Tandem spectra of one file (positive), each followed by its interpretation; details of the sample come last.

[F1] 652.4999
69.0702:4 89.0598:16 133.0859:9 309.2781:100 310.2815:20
[M+NH4]+ of C34H66O10; a weak lead is CCCCCCCCC=CCCCCCCCC(=O)OCCOCCOCCOCCOCCOCCOCCOCCO or something close to it. Likely class: Fatty Acyls. Eluted at 5.3 min.
Structure candidates for C34H66O10 [M+NH4]+, most likely first: CCCCCCCCC=CCCCCCCCC(=O)OCCOCCOCCOCCOCCOCCOCCOCCO (59%); not listed (41%)
Assigned peaks: 309.2781 C20H37O2+; 69.0702 C5H9+

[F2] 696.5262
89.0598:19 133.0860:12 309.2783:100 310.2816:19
[M+NH4]+ of C36H70O11; a weak lead is CCCCCCCCC=CCCCCCCCC(=O)OCCOCCOCCOCCOCCOCCOCCOCCOCCO or something close to it. Eluted at 5.3 min.
Structure candidates for C36H70O11 [M+NH4]+, most likely first: CCCCCCCCC=CCCCCCCCC(=O)OCCOCCOCCOCCOCCOCCOCCOCCOCCO (65%); not listed (35%)
Assigned peaks: 309.2783 C20H37O2+; 89.0598 C4H9O2+

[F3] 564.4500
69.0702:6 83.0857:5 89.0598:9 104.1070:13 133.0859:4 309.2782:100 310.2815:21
[M+NH4]+ of C30H58O8; a weak lead is CCCCCCCCC=CCCCCCCCC(=O)OCCOCCOCCOCCOCCOCCO or something close to it. Likely class: Fatty Acyls. Eluted at 5.3 min.
Structure candidates for C30H58O8 [M+NH4]+, most likely first: CCCCCCCCC=CCCCCCCCC(=O)OCCOCCOCCOCCOCCOCCO (67%); not listed (33%)
Assigned peaks: 309.2782 C20H37O2+; 83.0857 C6H11+; 69.0702 C5H9+

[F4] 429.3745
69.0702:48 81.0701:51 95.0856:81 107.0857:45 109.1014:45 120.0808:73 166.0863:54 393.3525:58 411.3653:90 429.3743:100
Losses from the precursor: H2O to 411.3653, 2 H2O to 393.3525. Low-mass fragments fit 120.0808 C8H10N+, 109.1014 C8H13+, 107.0857 C8H11+, 95.0856 C7H11+, 81.0701 C6H9+, 69.0702 C5H9+. Often a marker: 120.0808 (phenylalanine immonium); isomers are possible. Eluted at 5.3 min.

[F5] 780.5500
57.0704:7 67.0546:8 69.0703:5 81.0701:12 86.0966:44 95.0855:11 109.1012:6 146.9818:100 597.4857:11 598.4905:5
C42H80NNaO8P+; most likely C42H80NO8P as [M+Na]+. No structure assigned. Eluted at 5.3 min.
Assigned peaks: 146.9818 C2H5NaO4P+; 109.1012 C8H13+; 95.0855 C7H11+; 86.0966 C5H12N+; 81.0701 C6H9+; 69.0703 C5H9+; 67.0546 C5H7+; 57.0704 C4H9+

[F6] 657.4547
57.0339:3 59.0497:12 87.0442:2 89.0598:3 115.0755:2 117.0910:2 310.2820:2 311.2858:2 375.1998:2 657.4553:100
Best ion formula, uncertain: C34H66NaO10+. This spectrum alone may not be enough to confirm it. Eluted at 5.3 min.
Structure candidates for C34H66O10 [M+Na]+, most likely first: CCCCCCCCCCCCCCCCCC(=O)OCCOCCOCCOCCOCCOCCOCCOC(C)=O (41%); not listed (59%)
Assigned peaks: 657.4553 precursor; 117.0910 C6H13O2+; 115.0755 C6H11O2+; 87.0442 C4H7O2+; 59.0497 C3H7O+; 57.0339 C3H5O+

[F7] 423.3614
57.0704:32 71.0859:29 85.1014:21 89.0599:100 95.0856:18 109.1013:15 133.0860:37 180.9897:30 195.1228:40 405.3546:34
Composition C30H47O+; not identified further. Another ion of the same compound would help confirm this. Eluted at 5.3 min.

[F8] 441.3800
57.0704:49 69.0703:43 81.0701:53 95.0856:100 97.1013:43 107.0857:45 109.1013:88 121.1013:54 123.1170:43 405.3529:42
Low-mass fragments fit 123.1170 C9H15+, 121.1013 C9H13+, 109.1013 C8H13+, 107.0857 C8H11+, 97.1013 C7H13+, 95.0856 C7H11+, 81.0701 C6H9+, 69.0703 C5H9+, 57.0704 C4H9+. Candidate ion formulas, none certain: C24H49N4O3+, score 0.26. Eluted at 5.4 min.

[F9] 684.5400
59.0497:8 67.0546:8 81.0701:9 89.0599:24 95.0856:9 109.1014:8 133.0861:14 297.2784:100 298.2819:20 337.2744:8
Best ion formula, uncertain: C39H74NO8+. Eluted at 5.4 min.
Structure candidates for C39H70O8 [M+NH4]+, most likely first: Plagioneurin a, CCCCCCCCCCCCC(O)C1CCC(C(O)CC(CCCCC(O)CCCCCCCC2=CC(C)OC2=O)OC(C)=O)O1 (15%); Uvaribonin, CCCCCCCCCCCCC(O)C1CCC(C(CC(O)CCCCCCCCCC(O)CCC2=CC(C)OC2=O)OC(C)=O)O1 (7%); not listed (78%)
Assigned peaks: 337.2744 C21H37O3+; 297.2784 C19H37O2+; 109.1014 C8H13+; 95.0856 C7H11+; 81.0701 C6H9+; 67.0546 C5H7+; 59.0497 C3H7O+

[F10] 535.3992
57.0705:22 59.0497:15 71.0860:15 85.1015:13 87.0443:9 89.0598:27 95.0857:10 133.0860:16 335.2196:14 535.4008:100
Low-mass fragments fit 95.0857 C7H11+, 89.0598 C4H9O2+, 87.0443 C4H7O2+, 85.1015 C6H13+, 71.0860 C5H11+, 59.0497 C3H7O+, 57.0705 C4H9+. Often a marker: 89.0598 (polyethylene glycol unit); isomers are possible. Eluted at 5.4 min.

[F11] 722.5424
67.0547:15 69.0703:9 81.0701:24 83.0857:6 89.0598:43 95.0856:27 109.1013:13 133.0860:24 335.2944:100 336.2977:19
Low-mass fragments fit 109.1013 C8H13+, 95.0856 C7H11+, 89.0598 C4H9O2+, 83.0857 C6H11+, 81.0701 C6H9+, 69.0703 C5H9+, 67.0547 C5H7+. Often a marker: 89.0598 (polyethylene glycol unit); isomers are possible. Candidate ion formulas, none certain: C38H76NO11+, score 0.22. Eluted at 5.4 min.

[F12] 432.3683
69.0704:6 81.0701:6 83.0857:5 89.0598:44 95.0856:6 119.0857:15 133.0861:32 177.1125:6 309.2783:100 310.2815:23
Composition C24H50NO5+; not identified further. Much of the strong signal is not assigned to this ion. Eluted at 5.4 min.

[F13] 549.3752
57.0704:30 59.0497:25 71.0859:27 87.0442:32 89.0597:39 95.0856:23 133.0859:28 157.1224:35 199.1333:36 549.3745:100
Best ion formula, uncertain: C30H54NaO7+. Eluted at 5.4 min.
Assigned peaks: 549.3745 precursor; 199.1333 C11H19O3+; 157.1224 C9H17O2+; 95.0856 C7H11+; 87.0442 C4H7O2+; 71.0859 C5H11+; 59.0497 C3H7O+; 57.0704 C4H9+

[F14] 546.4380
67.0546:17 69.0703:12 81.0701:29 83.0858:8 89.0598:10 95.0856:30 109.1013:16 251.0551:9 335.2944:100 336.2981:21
Best ion formula, uncertain: C30H60NO7+. A better scan would help confirm this. Eluted at 5.4 min.

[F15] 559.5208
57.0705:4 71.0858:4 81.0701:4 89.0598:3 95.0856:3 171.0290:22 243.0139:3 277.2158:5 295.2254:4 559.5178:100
Low-mass fragments fit 95.0856 C7H11+, 89.0598 C4H9O2+, 81.0701 C6H9+, 71.0858 C5H11+, 57.0705 C4H9+. Eluted at 5.4 min.

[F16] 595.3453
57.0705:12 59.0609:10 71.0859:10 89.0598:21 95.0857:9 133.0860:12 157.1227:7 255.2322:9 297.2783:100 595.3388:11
Low-mass fragments fit 157.1227 C9H17O2+, 95.0857 C7H11+, 89.0598 C4H9O2+, 71.0859 C5H11+, 59.0609 C2H7N2+, 57.0705 C4H9+. Often a marker: 89.0598 (polyethylene glycol unit); isomers are possible. Candidate ion formulas, none certain: C30H52NaO10+, score 0.12; C32H51O10+, score 0.10. Eluted at 5.4 min.

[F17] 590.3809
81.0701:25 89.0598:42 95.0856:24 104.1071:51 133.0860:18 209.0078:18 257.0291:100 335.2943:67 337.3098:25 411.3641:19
Low-mass fragments fit 104.1071 C5H14NO+, 95.0856 C7H11+, 89.0598 C4H9O2+, 81.0701 C6H9+. Often a marker: 104.1071 (choline), 89.0598 (polyethylene glycol unit); isomers are possible. Candidate ion formulas, none certain: C30H57NO8P+, score 0.26. Eluted at 5.4 min.

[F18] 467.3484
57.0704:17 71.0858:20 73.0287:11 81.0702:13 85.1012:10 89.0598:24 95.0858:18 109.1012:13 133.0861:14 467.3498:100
Best ion formula, uncertain: C29H48NaO3+. Another ion of the same compound would help confirm this. Eluted at 5.4 min.
Assigned peaks: 467.3498 precursor; 109.1012 C8H13+; 95.0858 C7H11+; 85.1012 C6H13+; 81.0702 C6H9+; 73.0287 C3H5O2+; 71.0858 C5H11+; 57.0704 C4H9+

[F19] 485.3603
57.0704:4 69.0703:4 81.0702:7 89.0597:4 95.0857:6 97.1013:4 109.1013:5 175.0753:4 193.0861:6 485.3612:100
Best ion formula, uncertain: C29H50NaO4+. Eluted at 5.5 min.
Assigned peaks: 485.3612 precursor; 193.0861 C11H13O3+; 175.0753 C11H11O2+; 109.1013 C8H13+; 97.1013 C7H13+; 95.0857 C7H11+; 81.0702 C6H9+; 69.0703 C5H9+; 57.0704 C4H9+

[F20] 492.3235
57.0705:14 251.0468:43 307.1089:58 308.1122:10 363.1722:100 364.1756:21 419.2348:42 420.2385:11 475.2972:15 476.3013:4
[M+NH4]+ of C28H43O4P; best candidate, uncertain: bis(2,4-ditert-butylphenyl) hydrogen phosphate, CC(C)(C)c1ccc(OP(=O)(O)Oc2ccc(C(C)(C)C)cc2C(C)(C)C)c(C(C)(C)C)c1. Eluted at 5.5 min.
Structure candidates for C28H43O4P [M+NH4]+, most likely first: bis(2,4-ditert-butylphenyl) hydrogen phosphate, CC(C)(C)c1ccc(OP(=O)(O)Oc2ccc(C(C)(C)C)cc2C(C)(C)C)c(C(C)(C)C)c1 (64%); bis(2,6-ditert-butylphenyl) hydrogen phosphate, CC(C)(C)c1cccc(C(C)(C)C)c1OP(=O)(O)Oc1c(C(C)(C)C)cccc1C(C)(C)C (4%); bis(3,5-ditert-butylphenyl) hydrogen phosphate, CC(C)(C)c1cc(OP(=O)(O)Oc2cc(C(C)(C)C)cc(C(C)(C)C)c2)cc(C(C)(C)C)c1 (3%); not listed (29%)
Assigned peaks: 475.2972 C28H44O4P+ (NH3 lost); 419.2348 C24H36O4P+ (C4H11N lost); 363.1722 C20H28O4P+; 307.1089 C16H20O4P+; 251.0468 C12H12O4P+; 57.0705 C4H9+

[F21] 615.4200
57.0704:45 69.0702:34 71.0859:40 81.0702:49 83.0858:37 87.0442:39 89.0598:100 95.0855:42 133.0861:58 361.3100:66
C35H60NaO7+; most likely C35H60O7 as [M+Na]+. No structure assigned. Eluted at 5.5 min.
Assigned peaks: 95.0855 C7H11+; 87.0442 C4H7O2+; 83.0858 C6H11+; 81.0702 C6H9+; 71.0859 C5H11+; 69.0702 C5H9+; 57.0704 C4H9+

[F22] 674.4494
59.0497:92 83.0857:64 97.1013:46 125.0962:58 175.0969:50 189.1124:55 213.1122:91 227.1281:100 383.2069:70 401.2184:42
Low-mass fragments fit 97.1013 C7H13+, 83.0857 C6H11+, 59.0497 C3H7O+. Candidate ion formulas, none certain: C35H64NO11+, score 0.24. Eluted at 5.5 min.

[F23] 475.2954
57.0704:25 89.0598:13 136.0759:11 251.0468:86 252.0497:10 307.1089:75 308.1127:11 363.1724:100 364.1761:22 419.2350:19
C28H44O4P+; most likely C28H43O4P as [M+H]+. No structure assigned. Eluted at 5.5 min.
Structure candidates for C28H43O4P [M+H]+, most likely first: bis(2,4-ditert-butylphenyl) hydrogen phosphate, CC(C)(C)c1ccc(OP(=O)(O)Oc2ccc(C(C)(C)C)cc2C(C)(C)C)c(C(C)(C)C)c1 (30%); bis(2,6-ditert-butylphenyl) hydrogen phosphate, CC(C)(C)c1cccc(C(C)(C)C)c1OP(=O)(O)Oc1c(C(C)(C)C)cccc1C(C)(C)C (7%); CC(C)(C)CC(C)(C)c1ccc(OP(=O)(O)Oc2ccc(C(C)(C)CC(C)(C)C)cc2)cc1 (4%); bis(3,5-ditert-butylphenyl) hydrogen phosphate, CC(C)(C)c1cc(OP(=O)(O)Oc2cc(C(C)(C)C)cc(C(C)(C)C)c2)cc(C(C)(C)C)c1 (3%); not listed (56%)
Assigned peaks: 419.2350 C24H36O4P+ (C4H8 lost); 363.1724 C20H28O4P+; 307.1089 C16H20O4P+; 251.0468 C12H12O4P+; 57.0704 C4H9+

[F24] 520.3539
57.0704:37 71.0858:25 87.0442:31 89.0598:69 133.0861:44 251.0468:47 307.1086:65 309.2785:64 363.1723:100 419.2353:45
C30H51NO4P+; most likely C30H47O4P as [M+NH4]+. No structure assigned. A better scan would help confirm this. Eluted at 5.5 min.
Structure candidates for C30H47O4P [M+NH4]+, most likely first: bis(2,4-ditert-butylphenyl) ethyl phosphate, CCOP(=O)(Oc1ccc(C(C)(C)C)cc1C(C)(C)C)Oc1ccc(C(C)(C)C)cc1C(C)(C)C (35%); not listed (65%)
Assigned peaks: 419.2353 C24H36O4P+; 363.1723 C20H28O4P+; 307.1086 C16H20O4P+; 251.0468 C12H12O4P+; 71.0858 C5H11+; 57.0704 C4H9+

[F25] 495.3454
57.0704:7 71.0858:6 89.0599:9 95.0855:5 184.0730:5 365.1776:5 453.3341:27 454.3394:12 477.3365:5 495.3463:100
C30H48NaO4+; most likely C30H48O4 as [M+Na]+. No structure assigned. Eluted at 5.5 min.
Structure candidates for C30H48O4 [M+Na]+, most likely first: CC(=O)Oc1cccc(CC=C(C)CCCC(C)CCCC(C)CCCC(C)C)c1OC(C)=O (8%); CC(=O)Oc1ccc(CC=C(C)CCCC(C)CCCC(C)CCCC(C)C)cc1OC(C)=O (6%); CC(=O)Oc1ccc(OC(C)=O)c(CC=C(C)CCCC(C)CCCC(C)CCCC(C)C)c1 (5%); not listed (81%)
Assigned peaks: 495.3463 precursor; 477.3365 C30H46NaO3+ (H2O lost); 453.3341 C28H46NaO3+ (C2H2O lost); 184.0730 C9H12O4+•; 95.0855 C7H11+; 71.0858 C5H11+; 57.0704 C4H9+

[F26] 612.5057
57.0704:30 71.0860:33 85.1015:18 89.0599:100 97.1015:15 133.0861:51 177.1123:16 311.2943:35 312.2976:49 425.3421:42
C32H70NO9+; most likely C32H66O9 as [M+NH4]+. No structure assigned. Eluted at 5.5 min.
Structure candidates for C32H66O9 [M+NH4]+, most likely first: CCCCCCCCCCCCCCCCOCCOCCOCCOCCOCCOCCOCCOCCO (47%); not listed (53%)
Assigned peaks: 311.2943 C20H39O2+; 97.1015 C7H13+; 85.1015 C6H13+; 71.0860 C5H11+; 57.0704 C4H9+

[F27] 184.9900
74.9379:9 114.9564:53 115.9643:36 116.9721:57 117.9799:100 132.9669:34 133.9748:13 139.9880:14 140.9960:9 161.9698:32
Reads as inorganic or metal-containing ion. Eluted at 5.5 min.

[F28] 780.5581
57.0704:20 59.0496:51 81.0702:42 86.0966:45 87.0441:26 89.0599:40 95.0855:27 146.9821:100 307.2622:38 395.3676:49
Low-mass fragments fit 95.0855 C7H11+, 89.0599 C4H9O2+, 87.0441 C4H7O2+, 86.0966 C5H12N+, 81.0702 C6H9+, 59.0496 C3H7O+, 57.0704 C4H9+. Often a marker: 89.0599 (polyethylene glycol unit); isomers are possible. Eluted at 5.5 min.

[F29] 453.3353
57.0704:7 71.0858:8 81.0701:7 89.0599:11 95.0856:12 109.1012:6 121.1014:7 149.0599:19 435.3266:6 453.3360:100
Composition C30H45O3+; not identified further. A better scan would help confirm this. Eluted at 5.5 min.
Assigned peaks: 453.3360 precursor; 435.3266 C30H43O2+ (H2O lost); 149.0599 C9H9O2+; 121.1014 C9H13+; 109.1012 C8H13+; 95.0856 C7H11+; 81.0701 C6H9+; 71.0858 C5H11+; 57.0704 C4H9+

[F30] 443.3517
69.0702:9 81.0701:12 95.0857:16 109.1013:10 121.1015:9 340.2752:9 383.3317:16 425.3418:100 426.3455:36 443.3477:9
C29H47O3+; most likely C29H46O3 as [M+H]+. No structure assigned. Eluted at 5.5 min.
Structure candidates for C29H46O3 [M+H]+, most likely first: 7-Oxocholesteryl acetate, CC(=O)OC1CCC2(C)C(=CC(=O)C3C2CCC2(C)C(C(C)CCCC(C)C)CCC32)C1 (24%); CC(=O)C1(O)CCC2(C)C(=CC(=O)C3C2CCC2(C)C(C(C)CCCC(C)C)CCC32)C1 (4%); not listed (72%)
Assigned peaks: 443.3477 precursor; 425.3418 C29H45O2+ (H2O lost); 383.3317 C27H43O+ (C2H4O2 lost); 121.1015 C9H13+; 109.1013 C8H13+; 95.0857 C7H11+; 81.0701 C6H9+; 69.0702 C5H9+

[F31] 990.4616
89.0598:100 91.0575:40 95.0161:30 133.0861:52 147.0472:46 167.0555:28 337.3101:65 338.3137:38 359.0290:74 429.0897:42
Low-mass fragments fit 89.0598 C4H9O2+. Often a marker: 89.0598 (polyethylene glycol unit); isomers are possible. Eluted at 5.5 min.

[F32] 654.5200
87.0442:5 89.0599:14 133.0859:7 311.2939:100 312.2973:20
Likely CCCCCCCCCCCCCCCCCC(=O)OCCOCCOCCOCCOCCOCCOCCOCCO or a close isomer (C34H68O10, [M+NH4]+). Eluted at 5.5 min.
Structure candidates for C34H68O10 [M+NH4]+, most likely first: CCCCCCCCCCCCCCCCCC(=O)OCCOCCOCCOCCOCCOCCOCCOCCO (73%); not listed (27%)
Assigned peaks: 311.2939 C20H39O2+; 87.0442 C4H7O2+

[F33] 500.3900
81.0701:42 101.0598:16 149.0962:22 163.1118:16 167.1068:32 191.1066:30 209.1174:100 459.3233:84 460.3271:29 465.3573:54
Low-mass fragments fit 81.0701 C6H9+. Eluted at 5.5 min.

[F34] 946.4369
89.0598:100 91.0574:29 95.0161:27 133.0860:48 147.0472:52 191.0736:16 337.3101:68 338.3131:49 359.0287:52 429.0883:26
Low-mass fragments fit 89.0598 C4H9O2+. Often a marker: 89.0598 (polyethylene glycol unit); isomers are possible. Eluted at 5.5 min.

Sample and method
Source: Homo sapiens
Acquired on: Q Exactive
Material: feces
Extract: ethanol-water (9:1)
Time: day 6
Method: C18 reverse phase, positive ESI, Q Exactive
Tags: SEED, untargeted metabolomics, fecal
